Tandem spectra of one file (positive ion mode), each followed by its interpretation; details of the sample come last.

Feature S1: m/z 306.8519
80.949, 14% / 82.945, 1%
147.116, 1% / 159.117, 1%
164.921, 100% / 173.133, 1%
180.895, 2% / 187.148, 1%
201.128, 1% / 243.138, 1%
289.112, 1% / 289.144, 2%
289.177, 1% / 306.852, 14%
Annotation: Reads as inorganic or metal-containing ion. Observed at 41 s.

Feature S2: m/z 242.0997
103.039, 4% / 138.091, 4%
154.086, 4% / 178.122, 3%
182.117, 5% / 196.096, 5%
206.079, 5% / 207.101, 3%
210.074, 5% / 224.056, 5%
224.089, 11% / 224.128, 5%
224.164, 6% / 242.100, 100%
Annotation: C9H17NNaO5+; most likely C9H17NO5 as [M+Na]+. No structure assigned. A better scan would help confirm this. Observed at 92 s.
Peak formulas, by exact mass: 103.039 = C4H7O3+ (C5H10NNaO2 lost) | 138.091 = C8H12NO+ (CH5NaO4 lost) | 154.086 = C8H12NO2+ (CH5NaO3 lost) | 196.096 = C8H15NNaO3+ (CH2O2 lost) | 210.074 = C8H13NNaO4+ (CH4O lost) | 224.089 = C9H15NNaO4+ (H2O lost) | 242.100 = C9H17NNaO5+ (precursor)

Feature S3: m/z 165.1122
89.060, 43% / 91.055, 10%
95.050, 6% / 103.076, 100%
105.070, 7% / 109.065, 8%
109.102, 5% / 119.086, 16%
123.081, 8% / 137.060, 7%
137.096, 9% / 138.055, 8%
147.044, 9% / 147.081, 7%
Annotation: Tentatively Triethylene glycol monomethyl ether, COCCOCCOCCO or a related isomer (C7H16O4, [M+H]+). Observed at 141 s.
Peak formulas, by exact mass: 89.060 = C4H9O2+ (C3H8O2 lost) | 95.050 = C6H7O+ (CH10O3 lost) | 103.076 = C5H11O2+ (C2H6O2 lost)
Chance of each structure for C7H16O4 [M+H]+: Triethylene glycol monomethyl ether, COCCOCCOCCO: 0.10 | none of these: 0.90

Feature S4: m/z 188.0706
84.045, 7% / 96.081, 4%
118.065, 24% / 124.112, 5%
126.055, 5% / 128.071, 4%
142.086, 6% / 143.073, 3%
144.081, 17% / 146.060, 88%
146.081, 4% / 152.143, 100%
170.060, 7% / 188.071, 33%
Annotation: Composition C11H10NO2+; not identified further. Observed at 168 s.
Peak formulas, by exact mass: 84.045 = C4H6NO+ (C7H4O lost) | 118.065 = C8H8N+ (C3H2O2 lost) | 144.081 = C10H10N+ (CO2 lost) | 146.060 = C9H8NO+ (C2H2O lost) | 170.060 = C11H8NO+ (H2O lost) | 188.071 = C11H10NO2+ (precursor)

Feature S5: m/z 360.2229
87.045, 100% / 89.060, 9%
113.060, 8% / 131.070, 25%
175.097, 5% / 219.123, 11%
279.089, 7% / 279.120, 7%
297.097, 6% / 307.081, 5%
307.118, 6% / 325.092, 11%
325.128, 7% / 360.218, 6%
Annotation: Ion formula probably C14H34NO9+. This ion alone may not settle the call. Observed at 195 s.
Peak formulas, by exact mass: 87.045 = C4H7O2+ | 89.060 = C4H9O2+ | 113.060 = C6H9O2+ | 131.070 = C6H11O3+ | 175.097 = C8H15O4+ (C6H19NO5 lost)

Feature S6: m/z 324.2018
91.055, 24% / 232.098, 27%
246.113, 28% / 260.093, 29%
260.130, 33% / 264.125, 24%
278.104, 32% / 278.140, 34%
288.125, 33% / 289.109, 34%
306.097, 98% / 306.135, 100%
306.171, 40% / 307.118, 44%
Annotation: Ion formula probably C14H30NO7+. This spectrum alone may not be enough to confirm it. Observed at 233 s.

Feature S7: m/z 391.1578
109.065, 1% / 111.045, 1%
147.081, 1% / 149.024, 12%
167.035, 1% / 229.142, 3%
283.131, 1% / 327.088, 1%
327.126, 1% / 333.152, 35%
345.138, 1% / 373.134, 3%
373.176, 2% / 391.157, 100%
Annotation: C15H28NaO10+; most likely C15H28O10 as [M+Na]+. No structure assigned. This ion alone may not settle the call. Observed at 263 s.
Peak formulas, by exact mass: 149.024 = C8H5O3+ | 167.035 = C8H7O4+ | 229.142 = C10H22NaO4+ (C5H6O6 lost) | 333.152 = C13H26NaO8+ (C2H2O2 lost) | 391.157 = C15H28NaO10+ (precursor)

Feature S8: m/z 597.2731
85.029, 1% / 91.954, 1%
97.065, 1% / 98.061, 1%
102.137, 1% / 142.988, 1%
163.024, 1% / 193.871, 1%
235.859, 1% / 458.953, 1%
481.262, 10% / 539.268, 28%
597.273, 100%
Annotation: Formula candidates: C24H46NaO15+, score 0.33. Observed at 287 s.

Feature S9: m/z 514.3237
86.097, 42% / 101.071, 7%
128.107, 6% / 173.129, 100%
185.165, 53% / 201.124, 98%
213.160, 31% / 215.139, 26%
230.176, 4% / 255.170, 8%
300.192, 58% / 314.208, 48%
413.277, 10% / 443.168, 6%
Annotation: C24H44N5O7+; most likely C24H43N5O7 as [M+H]+. No structure assigned. Observed at 305 s.
Peak formulas, by exact mass: 86.097 = C5H12N+ | 101.071 = C4H9N2O+ | 128.107 = C7H14NO+ | 173.129 = C8H17N2O2+ | 185.165 = C10H21N2O+ | 201.124 = C9H17N2O3+ | 213.160 = C11H21N2O2+ | 215.139 = C10H19N2O3+ | 230.176 = C12H24NO3+ | 255.170 = C13H23N2O3+ | 300.192 = C14H26N3O4+ | 314.208 = C15H28N3O4+ | 413.277 = C20H37N4O5+ (C4H7NO2 lost)

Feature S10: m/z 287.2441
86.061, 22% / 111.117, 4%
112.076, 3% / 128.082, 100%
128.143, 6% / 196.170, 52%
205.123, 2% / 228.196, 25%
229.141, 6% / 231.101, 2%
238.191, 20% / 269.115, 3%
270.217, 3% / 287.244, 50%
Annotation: C14H31N4O2+; most likely C14H30N4O2 as [M+H]+. No structure assigned. Observed at 365 s.
Peak formulas, by exact mass: 86.061 = C4H8NO+ | 128.082 = C5H10N3O+ (C9H21NO lost) | 128.143 = C8H18N+ (C6H13N3O2 lost) | 196.170 = C12H22NO+ (C2H9N3O lost) | 228.196 = C13H26NO2+ (CH5N3 lost) | 238.191 = C13H24N3O+ (CH7NO lost) | 287.244 = C14H31N4O2+ (precursor)

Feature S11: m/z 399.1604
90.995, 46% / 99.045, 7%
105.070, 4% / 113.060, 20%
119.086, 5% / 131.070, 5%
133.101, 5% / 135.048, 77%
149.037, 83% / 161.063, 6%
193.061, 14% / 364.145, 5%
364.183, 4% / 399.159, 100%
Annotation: Small ions: 133.101 C10H13+, 131.070 C6H11O3+, 119.086 C9H11+, 113.060 C6H9O2+, 99.045 C5H7O2+. Observed at 367 s.

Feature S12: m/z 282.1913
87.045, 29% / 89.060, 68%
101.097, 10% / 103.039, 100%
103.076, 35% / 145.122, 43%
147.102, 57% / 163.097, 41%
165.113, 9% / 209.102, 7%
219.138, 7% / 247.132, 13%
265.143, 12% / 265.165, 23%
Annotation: Tentatively 2-[2-[2-(2-butoxyethoxy)ethoxy]ethoxy]acetic acid, CCCCOCCOCCOCCOCC(=O)O (C12H24O6, [M+NH4]+). Class: Carboxylic acids and derivatives. Observed at 369 s.
Peak formulas, by exact mass: 87.045 = C4H7O2+ (C8H21NO4 lost) | 89.060 = C4H9O2+ (C8H19NO4 lost) | 101.097 = C6H13O+ (C6H15NO5 lost) | 103.039 = C4H7O3+ (C8H21NO3 lost) | 103.076 = C5H11O2+ (C7H17NO4 lost) | 145.122 = C8H17O2+ (C4H11NO4 lost) | 147.102 = C7H15O3+ (C5H13NO3 lost) | 163.097 = C7H15O4+ (C5H13NO2 lost) | 165.113 = C7H17O4+ (C5H11NO2 lost) | 265.165 = C12H25O6+ (NH3 lost)
Chance of each structure for C12H24O6 [M+NH4]+: 2-[2-[2-(2-butoxyethoxy)ethoxy]ethoxy]acetic acid, CCCCOCCOCCOCCOCC(=O)O: 0.50 | none of these: 0.50

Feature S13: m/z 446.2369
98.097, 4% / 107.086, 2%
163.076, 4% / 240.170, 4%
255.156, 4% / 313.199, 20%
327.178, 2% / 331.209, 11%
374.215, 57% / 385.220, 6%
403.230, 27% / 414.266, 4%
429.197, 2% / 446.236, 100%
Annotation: Small ions: 98.097 C6H12N+. Formula candidates: C25H36NO4S+, score 0.10. Observed at 406 s.

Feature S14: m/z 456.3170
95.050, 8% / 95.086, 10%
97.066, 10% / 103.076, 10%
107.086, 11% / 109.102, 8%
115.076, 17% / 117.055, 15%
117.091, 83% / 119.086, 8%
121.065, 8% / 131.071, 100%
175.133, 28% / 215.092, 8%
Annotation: C21H46NO9+; most likely C21H42O9 as [M+NH4]+. No structure assigned. A better scan would help confirm this. Observed at 464 s.
Peak formulas, by exact mass: 95.050 = C6H7O+ | 95.086 = C7H11+ | 97.066 = C6H9O+ | 103.076 = C5H11O2+ | 107.086 = C8H11+ | 109.102 = C8H13+ | 115.076 = C6H11O2+ | 117.055 = C5H9O3+ | 117.091 = C6H13O2+ | 119.086 = C9H11+ | 121.065 = C8H9O+ | 131.071 = C6H11O3+ | 175.133 = C9H19O3+ | 215.092 = C10H15O5+

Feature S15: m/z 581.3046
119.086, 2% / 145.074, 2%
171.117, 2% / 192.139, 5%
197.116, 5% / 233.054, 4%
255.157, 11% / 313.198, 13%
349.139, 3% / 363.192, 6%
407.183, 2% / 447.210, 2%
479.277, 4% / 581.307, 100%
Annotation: Ion formula probably C27H46N2NaO10+. Observed at 480 s.
Peak formulas, by exact mass: 119.086 = C9H11+ | 145.074 = C7H10N2Na+ | 171.117 = C13H15+ | 192.139 = C12H18NO+ | 197.116 = C9H18NaO3+ | 233.054 = C9H10N2NaO4+ | 313.198 = C12H29N2O7+ | 363.192 = C19H27N2O5+ | 447.210 = C21H32N2NaO7+ (C6H14O3 lost) | 479.277 = C25H39N2O7+ (C2H7NaO3 lost) | 581.307 = C27H46N2NaO10+ (precursor)

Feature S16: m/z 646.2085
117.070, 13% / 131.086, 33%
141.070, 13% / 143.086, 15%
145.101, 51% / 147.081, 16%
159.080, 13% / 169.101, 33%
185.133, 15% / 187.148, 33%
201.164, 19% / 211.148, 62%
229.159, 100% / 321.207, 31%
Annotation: Small ions: 169.101 C13H13+, 145.101 C11H13+, 143.086 C11H11+, 141.070 C11H9+, 131.086 C10H11+, 117.070 C9H9+. Formula candidates: C38H32NO9+, score 0.20. Observed at 498 s.

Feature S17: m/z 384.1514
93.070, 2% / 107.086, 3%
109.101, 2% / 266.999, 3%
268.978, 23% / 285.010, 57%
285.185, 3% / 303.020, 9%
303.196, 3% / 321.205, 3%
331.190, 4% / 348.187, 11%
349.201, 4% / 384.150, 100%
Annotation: Reads as siloxane background ion. Observed at 498 s.

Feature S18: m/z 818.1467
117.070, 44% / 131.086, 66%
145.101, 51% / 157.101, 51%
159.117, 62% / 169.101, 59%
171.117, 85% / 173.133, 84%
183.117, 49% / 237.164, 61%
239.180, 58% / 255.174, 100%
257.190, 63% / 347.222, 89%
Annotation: Small ions: 173.133 C13H17+, 171.117 C13H15+, 169.101 C13H13+, 159.117 C12H15+, 157.101 C12H13+, 145.101 C11H13+, 131.086 C10H11+, 117.070 C9H9+. Observed at 501 s.

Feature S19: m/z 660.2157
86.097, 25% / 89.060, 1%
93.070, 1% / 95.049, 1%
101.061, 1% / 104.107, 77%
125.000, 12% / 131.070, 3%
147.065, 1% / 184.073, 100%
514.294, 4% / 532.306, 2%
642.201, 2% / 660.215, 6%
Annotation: Small ions: 104.107 C5H14NO+, 86.097 C5H12N+. Often a marker: 104.107 (choline); isomers are possible. Observed at 505 s.

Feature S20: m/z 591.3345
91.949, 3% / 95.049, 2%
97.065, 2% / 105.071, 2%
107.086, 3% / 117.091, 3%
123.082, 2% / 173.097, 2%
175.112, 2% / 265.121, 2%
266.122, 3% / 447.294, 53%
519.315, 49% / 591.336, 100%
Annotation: Ion formula probably C27H52NaO12+. Observed at 541 s.
Peak formulas, by exact mass: 105.071 = C8H9+ | 107.086 = C8H11+ | 117.091 = C6H13O2+ | 447.294 = C21H44NaO8+ (C6H8O4 lost) | 519.315 = C24H48NaO10+ (C3H4O2 lost) | 591.336 = C27H52NaO12+ (precursor)

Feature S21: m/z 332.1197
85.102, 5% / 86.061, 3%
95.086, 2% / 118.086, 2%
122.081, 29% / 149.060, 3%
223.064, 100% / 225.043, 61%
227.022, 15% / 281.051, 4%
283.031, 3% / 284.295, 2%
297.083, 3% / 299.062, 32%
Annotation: Reads as siloxane background ion. Observed at 591 s.

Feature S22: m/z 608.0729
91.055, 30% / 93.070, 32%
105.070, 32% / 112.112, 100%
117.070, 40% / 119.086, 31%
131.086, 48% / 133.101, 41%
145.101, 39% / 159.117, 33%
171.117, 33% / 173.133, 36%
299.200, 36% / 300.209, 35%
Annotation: Formula candidates: C21H22NO20+, score 0.59. If C21H22NO20+: fragments: 173.133 C13H17+, 171.117 C13H15+, 159.117 C12H15+, 145.101 C11H13+, 133.101 C10H13+, 131.086 C10H11+, 119.086 C9H11+, 117.070 C9H9+, 112.112 C7H14N+, 105.070 C8H9+, 93.070 C7H9+, 91.055 C7H7+. Observed at 601 s.

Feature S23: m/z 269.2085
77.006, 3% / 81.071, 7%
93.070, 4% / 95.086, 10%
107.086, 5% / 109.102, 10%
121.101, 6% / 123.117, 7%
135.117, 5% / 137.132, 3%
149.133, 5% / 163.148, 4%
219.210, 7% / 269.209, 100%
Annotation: No annotation. Observed at 613 s.

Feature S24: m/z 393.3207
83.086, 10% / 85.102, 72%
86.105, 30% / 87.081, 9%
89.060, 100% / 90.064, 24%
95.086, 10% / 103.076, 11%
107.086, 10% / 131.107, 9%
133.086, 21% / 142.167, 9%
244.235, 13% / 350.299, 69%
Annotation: Ion formula probably C21H45O6+. Observed at 633 s.
Peak formulas, by exact mass: 83.086 = C6H11+ | 85.102 = C6H13+ | 87.081 = C5H11O+ | 95.086 = C7H11+ | 103.076 = C5H11O2+ | 107.086 = C8H11+ | 131.107 = C7H15O2+
Chance of each structure for C21H44O6 [M+H]+: 2-[2-[2-[2-(2-undecoxyethoxy)ethoxy]ethoxy]ethoxy]ethanol, CCCCCCCCCCCOCCOCCOCCOCCOCCO: 0.38 | CCCCCCC(C)CCCOCCOCCOCCOCCOCCO: 0.06 | none of these: 0.56

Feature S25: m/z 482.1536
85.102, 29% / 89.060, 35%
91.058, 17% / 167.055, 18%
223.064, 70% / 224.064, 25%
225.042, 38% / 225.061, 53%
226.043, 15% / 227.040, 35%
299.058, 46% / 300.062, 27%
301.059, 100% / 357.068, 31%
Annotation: Small ions: 89.060 C4H9O2+, 85.102 C6H13+. Often a marker: 89.060 (polyethylene glycol unit); isomers are possible. Observed at 648 s.

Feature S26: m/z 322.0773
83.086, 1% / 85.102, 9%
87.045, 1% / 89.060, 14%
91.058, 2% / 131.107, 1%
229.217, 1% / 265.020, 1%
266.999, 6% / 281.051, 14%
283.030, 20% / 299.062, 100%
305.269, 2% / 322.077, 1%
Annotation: Small ions: 89.060 C4H9O2+, 85.102 C6H13+. Observed at 649 s.

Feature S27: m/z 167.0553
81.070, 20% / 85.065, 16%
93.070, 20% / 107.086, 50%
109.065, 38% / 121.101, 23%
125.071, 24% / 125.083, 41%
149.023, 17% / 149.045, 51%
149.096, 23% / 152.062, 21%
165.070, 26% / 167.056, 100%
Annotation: Neutral losses: H2O to 149.045. Small ions: 149.045 C5H9O5+. Observed at 652 s.

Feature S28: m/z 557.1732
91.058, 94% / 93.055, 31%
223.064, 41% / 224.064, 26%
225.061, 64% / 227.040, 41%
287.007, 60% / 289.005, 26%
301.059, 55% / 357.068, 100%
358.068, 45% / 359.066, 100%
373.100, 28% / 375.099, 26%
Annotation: Small ions: 93.055 C3H9O3+. Observed at 667 s.

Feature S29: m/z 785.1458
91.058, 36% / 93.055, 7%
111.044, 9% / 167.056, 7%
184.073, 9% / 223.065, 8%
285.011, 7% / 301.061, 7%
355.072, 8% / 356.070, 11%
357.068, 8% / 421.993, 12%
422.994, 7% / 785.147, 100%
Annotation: Small ions: 111.044 C6H7O2+, 93.055 C3H9O3+. Observed at 667 s.

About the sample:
Source given for the study: environmental samples
Mass spectrometer: Q Exactive
Preparation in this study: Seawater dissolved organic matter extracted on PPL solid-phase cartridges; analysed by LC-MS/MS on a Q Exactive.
Extract: PPL solid phase extraction
Material: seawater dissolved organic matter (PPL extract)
Setting: coastal survey (SMART)
Data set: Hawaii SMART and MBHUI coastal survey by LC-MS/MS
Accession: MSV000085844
